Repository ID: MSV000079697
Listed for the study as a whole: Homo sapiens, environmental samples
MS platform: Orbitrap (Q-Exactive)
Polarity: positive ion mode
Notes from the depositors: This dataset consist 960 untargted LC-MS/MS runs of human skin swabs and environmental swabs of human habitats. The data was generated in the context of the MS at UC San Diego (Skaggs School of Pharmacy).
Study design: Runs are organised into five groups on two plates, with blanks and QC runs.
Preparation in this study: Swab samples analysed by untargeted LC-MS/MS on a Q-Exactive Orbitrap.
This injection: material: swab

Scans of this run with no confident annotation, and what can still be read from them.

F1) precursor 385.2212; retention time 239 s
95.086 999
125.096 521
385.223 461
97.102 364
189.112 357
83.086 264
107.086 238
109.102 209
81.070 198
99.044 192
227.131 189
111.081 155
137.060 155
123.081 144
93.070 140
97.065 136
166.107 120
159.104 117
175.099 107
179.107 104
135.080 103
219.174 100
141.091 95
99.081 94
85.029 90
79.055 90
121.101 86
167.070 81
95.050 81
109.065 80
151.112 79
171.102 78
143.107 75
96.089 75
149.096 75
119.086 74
Best ion formula, uncertain: C20H33O7+. This ion alone may not settle the call.
Fragment ions: 79.055: C6H7+; 81.070: C6H9+; 83.086: C6H11+; 85.029: C4H5O2+; 93.070: C7H9+; 95.050: C6H7O+; 95.086: C7H11+; 97.065: C6H9O+; 97.102: C7H13+; 99.044: C5H7O2+; 99.081: C6H11O+; 107.086: C8H11+; 109.065: C7H9O+; 109.102: C8H13+; 111.081: C7H11O+; 119.086: C9H11+; 121.101: C9H13+; 123.081: C8H11O+; 125.096: C8H13O+; 135.080: C9H11O+; 137.060: C8H9O2+; 141.091: C8H13O2+; 143.107: C8H15O2+; 149.096: C10H13O+; 151.112: C10H15O+; 167.070: C9H11O3+; 171.102: C9H15O3+; 179.107: C11H15O2+; 189.112: C9H17O4+; 219.174: C15H23O+; 385.223: C20H33O7+ (precursor)

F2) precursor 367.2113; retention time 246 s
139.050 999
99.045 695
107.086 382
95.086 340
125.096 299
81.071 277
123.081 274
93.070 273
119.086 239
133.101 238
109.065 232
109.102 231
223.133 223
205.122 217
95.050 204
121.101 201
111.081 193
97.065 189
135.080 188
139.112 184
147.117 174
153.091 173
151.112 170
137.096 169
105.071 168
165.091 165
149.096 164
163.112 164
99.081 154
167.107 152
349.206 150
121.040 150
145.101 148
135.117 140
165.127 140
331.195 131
Ion C20H31O6+, likely [M+H]+ of C20H30O6; structure open. This scan alone may not settle the call.
Fragment ions: 81.071: C6H9+; 93.070: C7H9+; 95.050: C6H7O+; 95.086: C7H11+; 97.065: C6H9O+; 99.045: C5H7O2+; 99.081: C6H11O+; 107.086: C8H11+; 109.065: C7H9O+; 109.102: C8H13+; 111.081: C7H11O+; 119.086: C9H11+; 121.101: C9H13+; 123.081: C8H11O+; 125.096: C8H13O+; 133.101: C10H13+; 135.080: C9H11O+; 135.117: C10H15+; 137.096: C9H13O+; 139.112: C9H15O+; 145.101: C11H13+; 147.117: C11H15+; 149.096: C10H13O+; 151.112: C10H15O+; 153.091: C9H13O2+; 163.112: C11H15O+; 165.091: C10H13O2+; 165.127: C11H17O+; 167.107: C10H15O2+; 205.122: C13H17O2+; 223.133: C13H19O3+
Candidates for C20H30O6 [M+H]+, with the chance of each: bis(6-hydroxyhexyl) benzene-1,3-dicarboxylate, O=C(OCCCCCCO)c1cccc(C(=O)OCCCCCCO)c1: 0.11; bis(6-hydroxyhexyl) benzene-1,4-dicarboxylate, O=C(OCCCCCCO)c1ccc(C(=O)OCCCCCCO)cc1: 0.06; not listed: 0.83

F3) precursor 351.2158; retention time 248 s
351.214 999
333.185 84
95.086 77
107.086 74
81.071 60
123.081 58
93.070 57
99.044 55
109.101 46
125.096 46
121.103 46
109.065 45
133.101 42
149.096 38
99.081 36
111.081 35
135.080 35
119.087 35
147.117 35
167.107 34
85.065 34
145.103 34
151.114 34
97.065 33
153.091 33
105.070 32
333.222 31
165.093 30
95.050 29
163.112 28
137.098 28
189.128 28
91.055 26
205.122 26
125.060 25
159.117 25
Best ion formula, uncertain: C18H32NaO5+. This ion alone may not settle the call.
Fragment ions: 81.071: C6H9+; 85.065: C5H9O+; 91.055: C7H7+; 93.070: C7H9+; 95.050: C6H7O+; 95.086: C7H11+; 97.065: C6H9O+; 99.044: C5H7O2+; 99.081: C6H11O+; 105.070: C8H9+; 107.086: C8H11+; 109.065: C7H9O+; 109.101: C8H13+; 111.081: C7H11O+; 123.081: C8H11O+; 125.060: C7H9O2+; 125.096: C8H13O+; 133.101: C10H13+; 135.080: C9H11O+; 147.117: C11H15+; 149.096: C10H13O+; 153.091: C9H13O2+; 159.117: C12H15+; 163.112: C11H15O+; 167.107: C10H15O2+; 189.128: C13H17O+; 351.214: C18H32NaO5+ (precursor)

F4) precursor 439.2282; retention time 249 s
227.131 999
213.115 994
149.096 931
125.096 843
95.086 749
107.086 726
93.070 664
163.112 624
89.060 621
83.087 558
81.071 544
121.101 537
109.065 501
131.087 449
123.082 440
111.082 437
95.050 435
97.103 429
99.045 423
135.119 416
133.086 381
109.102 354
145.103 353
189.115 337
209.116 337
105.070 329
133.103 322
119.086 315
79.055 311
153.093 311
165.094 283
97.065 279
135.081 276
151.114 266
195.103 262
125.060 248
Low-mass fragments fit 163.112 C11H15O+, 149.096 C10H13O+, 135.081 C9H11O+, 133.086 C6H13O3+, 125.096 C8H13O+, 125.060 C7H9O2+, 121.101 C9H13+, 119.086 C9H11+, 109.102 C8H13+, 109.065 C7H9O+, 107.086 C8H11+, 105.070 C8H9+, 99.045 C5H7O2+, 97.065 C6H9O+, 95.086 C7H11+, 95.050 C6H7O+, 93.070 C7H9+, 89.060 C4H9O2+, 81.071 C6H9+, 79.055 C6H7+.

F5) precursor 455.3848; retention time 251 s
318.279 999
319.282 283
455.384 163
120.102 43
Best ion formula, uncertain: C26H51N2O4+. This ion alone may not settle the call.

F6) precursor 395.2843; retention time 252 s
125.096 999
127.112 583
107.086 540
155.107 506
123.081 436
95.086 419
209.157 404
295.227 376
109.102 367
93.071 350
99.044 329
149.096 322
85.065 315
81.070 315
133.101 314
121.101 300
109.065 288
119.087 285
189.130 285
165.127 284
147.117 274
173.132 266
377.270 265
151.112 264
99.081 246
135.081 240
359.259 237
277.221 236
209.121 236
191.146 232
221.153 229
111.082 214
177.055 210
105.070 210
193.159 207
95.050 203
Low-mass fragments fit 173.132 C13H17+, 165.127 C11H17O+, 151.112 C10H15O+, 149.096 C10H13O+, 147.117 C11H15+, 135.081 C9H11O+, 133.101 C10H13+, 127.112 C8H15O+, 125.096 C8H13O+, 123.081 C8H11O+, 121.101 C9H13+, 109.102 C8H13+, 109.065 C7H9O+, 107.086 C8H11+, 105.070 C8H9+, 99.081 C6H11O+, 99.044 C5H7O2+, 95.086 C7H11+, 95.050 C6H7O+, 85.065 C5H9O+, 81.070 C6H9+.

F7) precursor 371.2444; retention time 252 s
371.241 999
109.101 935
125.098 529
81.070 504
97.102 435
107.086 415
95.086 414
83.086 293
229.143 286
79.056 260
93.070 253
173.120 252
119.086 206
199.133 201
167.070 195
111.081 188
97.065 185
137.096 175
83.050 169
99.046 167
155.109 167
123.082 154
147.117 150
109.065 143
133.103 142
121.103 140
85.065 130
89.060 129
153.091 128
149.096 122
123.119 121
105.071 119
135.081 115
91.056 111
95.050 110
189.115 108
Best ion formula, uncertain: C20H35O6+. This scan alone may not settle the call.
Fragment ions: 81.070: C6H9+; 83.050: C5H7O+; 83.086: C6H11+; 85.065: C5H9O+; 89.060: C4H9O2+; 93.070: C7H9+; 95.050: C6H7O+; 95.086: C7H11+; 97.065: C6H9O+; 97.102: C7H13+; 107.086: C8H11+; 109.065: C7H9O+; 109.101: C8H13+; 111.081: C7H11O+; 119.086: C9H11+; 135.081: C9H11O+; 137.096: C9H13O+; 147.117: C11H15+; 149.096: C10H13O+; 153.091: C9H13O2+; 167.070: C9H11O3+; 199.133: C11H19O3+; 229.143: C12H21O4+; 371.241: C20H35O6+ (precursor)

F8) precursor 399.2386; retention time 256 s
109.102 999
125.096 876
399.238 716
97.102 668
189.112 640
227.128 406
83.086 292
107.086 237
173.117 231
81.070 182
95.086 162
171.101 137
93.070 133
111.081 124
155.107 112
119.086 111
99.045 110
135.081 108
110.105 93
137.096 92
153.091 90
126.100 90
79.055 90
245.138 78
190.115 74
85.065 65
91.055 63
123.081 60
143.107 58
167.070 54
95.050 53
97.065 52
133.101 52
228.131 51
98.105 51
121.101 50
Ion C21H35O7+, likely [M+H]+ of C21H34O7; structure open.
Fragment ions: 79.055: C6H7+; 81.070: C6H9+; 83.086: C6H11+; 85.065: C5H9O+; 91.055: C7H7+; 93.070: C7H9+; 95.050: C6H7O+; 95.086: C7H11+; 97.065: C6H9O+; 97.102: C7H13+; 99.045: C5H7O2+; 107.086: C8H11+; 109.102: C8H13+; 111.081: C7H11O+; 119.086: C9H11+; 121.101: C9H13+; 123.081: C8H11O+; 125.096: C8H13O+; 133.101: C10H13+; 135.081: C9H11O+; 137.096: C9H13O+; 143.107: C8H15O2+; 153.091: C9H13O2+; 155.107: C9H15O2+; 167.070: C9H11O3+; 171.101: C9H15O3+; 173.117: C9H17O3+; 189.112: C9H17O4+; 227.128: C12H19O4+; 245.138: C12H21O5+; 399.238: C21H35O7+ (precursor)

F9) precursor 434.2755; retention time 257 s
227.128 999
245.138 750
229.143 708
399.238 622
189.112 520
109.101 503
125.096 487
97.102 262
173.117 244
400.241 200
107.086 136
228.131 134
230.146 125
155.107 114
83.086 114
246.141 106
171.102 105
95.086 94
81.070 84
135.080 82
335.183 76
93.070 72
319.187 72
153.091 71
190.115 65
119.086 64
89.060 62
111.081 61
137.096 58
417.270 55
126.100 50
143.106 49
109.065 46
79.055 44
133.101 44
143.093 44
Ion C21H40NO8+, likely [M+NH4]+ of C21H36O8; structure open.
Fragment ions: 79.055: C6H7+; 81.070: C6H9+; 83.086: C6H11+; 89.060: C4H9O2+; 93.070: C7H9+; 95.086: C7H11+; 97.102: C7H13+; 107.086: C8H11+; 109.065: C7H9O+; 109.101: C8H13+; 111.081: C7H11O+; 119.086: C9H11+; 125.096: C8H13O+; 133.101: C10H13+; 135.080: C9H11O+; 137.096: C9H13O+; 143.106: C8H15O2+; 153.091: C9H13O2+; 155.107: C9H15O2+; 171.102: C9H15O3+; 173.117: C9H17O3+; 189.112: C9H17O4+; 227.128: C12H19O4+; 229.143: C12H21O4+; 245.138: C12H21O5+; 399.238: C21H35O7+

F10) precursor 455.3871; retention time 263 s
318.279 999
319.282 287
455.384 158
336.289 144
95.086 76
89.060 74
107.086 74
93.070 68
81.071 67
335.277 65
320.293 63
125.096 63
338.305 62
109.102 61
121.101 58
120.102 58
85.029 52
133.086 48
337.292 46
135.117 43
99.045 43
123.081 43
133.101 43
Low-mass fragments fit 125.096 C8H13O+, 121.101 C9H13+, 120.102 C5H14NO2+, 109.102 C8H13+, 107.086 C8H11+, 95.086 C7H11+, 93.070 C7H9+, 89.060 C4H9O2+, 85.029 C4H5O2+, 81.071 C6H9+.

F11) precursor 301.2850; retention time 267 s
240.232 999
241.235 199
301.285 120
Likely lauramidopropyl dimethylamine oxide, CCCCCCCCCCCC(=O)NCCC[N+](C)(C)[O-] or a close isomer (C17H36N2O2, [M+H]+).
Fragment ions: 240.232: C15H30NO+; 301.285: C17H37N2O2+ (precursor)
Candidates for C17H36N2O2 [M+H]+, with the chance of each: lauramidopropyl dimethylamine oxide, CCCCCCCCCCCC(=O)NCCC[N+](C)(C)[O-]: 0.76; not listed: 0.24

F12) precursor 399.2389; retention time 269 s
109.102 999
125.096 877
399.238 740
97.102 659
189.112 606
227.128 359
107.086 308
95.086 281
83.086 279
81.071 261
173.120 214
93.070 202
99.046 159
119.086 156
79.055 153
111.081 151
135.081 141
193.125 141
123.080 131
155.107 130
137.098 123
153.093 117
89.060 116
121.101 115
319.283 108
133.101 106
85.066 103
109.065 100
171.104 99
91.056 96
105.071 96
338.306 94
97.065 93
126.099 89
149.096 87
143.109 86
Ion C21H35O7+, likely [M+H]+ of C21H34O7; structure open.
Fragment ions: 79.055: C6H7+; 81.071: C6H9+; 83.086: C6H11+; 85.066: C5H9O+; 89.060: C4H9O2+; 93.070: C7H9+; 95.086: C7H11+; 97.065: C6H9O+; 97.102: C7H13+; 107.086: C8H11+; 109.065: C7H9O+; 109.102: C8H13+; 111.081: C7H11O+; 119.086: C9H11+; 121.101: C9H13+; 123.080: C8H11O+; 125.096: C8H13O+; 133.101: C10H13+; 135.081: C9H11O+; 149.096: C10H13O+; 155.107: C9H15O2+; 189.112: C9H17O4+; 227.128: C12H19O4+; 399.238: C21H35O7+ (precursor)

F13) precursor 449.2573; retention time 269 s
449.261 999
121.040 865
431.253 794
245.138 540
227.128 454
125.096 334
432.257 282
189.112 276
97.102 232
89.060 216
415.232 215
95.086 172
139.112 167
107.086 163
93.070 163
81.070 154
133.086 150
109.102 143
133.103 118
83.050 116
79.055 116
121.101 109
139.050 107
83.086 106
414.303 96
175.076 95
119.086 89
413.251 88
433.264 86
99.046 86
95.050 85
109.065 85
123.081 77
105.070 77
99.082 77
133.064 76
Low-mass fragments fit 139.112 C9H15O+, 139.050 C6H7N2O2+, 133.086 C6H13O3+, 125.096 C8H13O+, 123.081 C8H11O+, 121.101 C9H13+, 119.086 C9H11+, 109.102 C8H13+, 109.065 C7H9O+, 107.086 C8H11+, 105.070 C8H9+, 97.102 C7H13+, 95.086 C7H11+, 95.050 C6H7O+, 93.070 C7H9+, 89.060 C4H9O2+, 83.086 C6H11+, 83.050 C5H7O+, 81.070 C6H9+, 79.055 C6H7+.

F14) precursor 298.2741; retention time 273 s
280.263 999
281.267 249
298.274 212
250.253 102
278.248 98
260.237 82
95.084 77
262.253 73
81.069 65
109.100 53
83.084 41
The ion is C18H36NO2+. This scan alone may not settle the call.
Fragment ions: 250.253: C17H32N+; 262.253: C18H32N+; 280.263: C18H34NO+; 298.274: C18H36NO2+ (precursor)

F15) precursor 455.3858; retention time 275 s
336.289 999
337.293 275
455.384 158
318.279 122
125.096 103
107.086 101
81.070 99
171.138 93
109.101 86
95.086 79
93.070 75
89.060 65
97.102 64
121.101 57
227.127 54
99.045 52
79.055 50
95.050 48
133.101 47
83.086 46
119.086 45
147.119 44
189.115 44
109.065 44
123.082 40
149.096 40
Candidate ion formulas, none certain: C26H51N2O4+ (86% of fragment height). Low-mass fragments fit 125.096 C8H13O+, 121.101 C9H13+, 109.101 C8H13+, 107.086 C8H11+, 99.045 C5H7O2+, 97.102 C7H13+, 95.086 C7H11+, 93.070 C7H9+, 89.060 C4H9O2+, 81.070 C6H9+, 79.055 C6H7+.

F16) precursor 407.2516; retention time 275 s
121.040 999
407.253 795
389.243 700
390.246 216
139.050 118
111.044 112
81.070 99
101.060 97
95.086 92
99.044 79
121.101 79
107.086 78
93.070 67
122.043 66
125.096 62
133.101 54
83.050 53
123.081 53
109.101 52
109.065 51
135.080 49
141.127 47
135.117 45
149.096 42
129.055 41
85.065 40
Low-mass fragments fit 139.050 C6H7N2O2+, 133.101 C10H13+, 125.096 C8H13O+, 123.081 C8H11O+, 121.101 C9H13+, 111.044 C6H7O2+, 109.101 C8H13+, 109.065 C7H9O+, 107.086 C8H11+, 101.060 C5H9O2+, 99.044 C5H7O2+, 95.086 C7H11+, 93.070 C7H9+, 83.050 C5H7O+, 81.070 C6H9+.
